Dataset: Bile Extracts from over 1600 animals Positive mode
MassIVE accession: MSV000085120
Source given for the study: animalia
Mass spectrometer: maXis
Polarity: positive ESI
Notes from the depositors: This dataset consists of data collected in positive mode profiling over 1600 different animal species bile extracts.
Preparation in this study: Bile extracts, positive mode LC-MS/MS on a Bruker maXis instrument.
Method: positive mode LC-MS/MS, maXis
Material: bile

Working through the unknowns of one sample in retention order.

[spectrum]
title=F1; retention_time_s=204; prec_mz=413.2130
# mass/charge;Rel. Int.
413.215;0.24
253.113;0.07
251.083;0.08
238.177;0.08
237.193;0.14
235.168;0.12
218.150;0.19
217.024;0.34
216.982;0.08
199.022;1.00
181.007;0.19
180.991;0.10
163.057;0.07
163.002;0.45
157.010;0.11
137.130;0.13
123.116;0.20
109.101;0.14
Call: Tentative composition C19H34NaO8+. This scan alone may not settle the call.
Peak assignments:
109.101 = C8H13+
123.116 = C9H15+
157.010 = C4H6NaO5+
235.168 = C15H23O2+ (loss of C4H11NaO6)
413.215 = precursor

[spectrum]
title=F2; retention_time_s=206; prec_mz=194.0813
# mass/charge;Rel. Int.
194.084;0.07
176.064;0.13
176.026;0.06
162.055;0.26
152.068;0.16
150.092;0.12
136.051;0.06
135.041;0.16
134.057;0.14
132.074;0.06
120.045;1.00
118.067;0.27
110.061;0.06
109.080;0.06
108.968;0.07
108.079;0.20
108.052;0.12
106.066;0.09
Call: Ion C10H12NO3+, likely [M+H]+ of C10H11NO3; structure open.
Peak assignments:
106.066 = C7H8N+ (loss of C3H4O3)
108.079 = C7H10N+ (loss of C3H2O3)
110.061 = C6H8NO+ (loss of C4H4O2)
120.045 = C7H6NO+ (loss of C3H6O2)
150.092 = C9H12NO+ (loss of CO2)
162.055 = C9H8NO2+ (loss of CH4O)
Ranked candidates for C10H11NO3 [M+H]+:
Methyl 2-Acetamidobenzoate, COC(=O)c1ccccc1NC(C)=O, p=22%
methyl 5-(3-oxobut-1-enyl)-1H-pyrrole-2-carboxylate, COC(=O)c1ccc(C=CC(C)=O)[nH]1, p=10%
methyl N-acetyl-N-phenylcarbamate, COC(=O)N(C(C)=O)c1ccccc1, p=6%
not listed, p=62%

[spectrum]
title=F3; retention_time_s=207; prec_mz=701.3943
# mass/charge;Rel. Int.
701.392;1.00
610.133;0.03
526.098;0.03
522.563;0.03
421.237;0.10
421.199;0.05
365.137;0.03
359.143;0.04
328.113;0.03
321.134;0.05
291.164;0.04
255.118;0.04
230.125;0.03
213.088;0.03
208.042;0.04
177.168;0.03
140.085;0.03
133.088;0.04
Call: Tentative composition C30H62NaO16+. This ion alone may not settle the call.
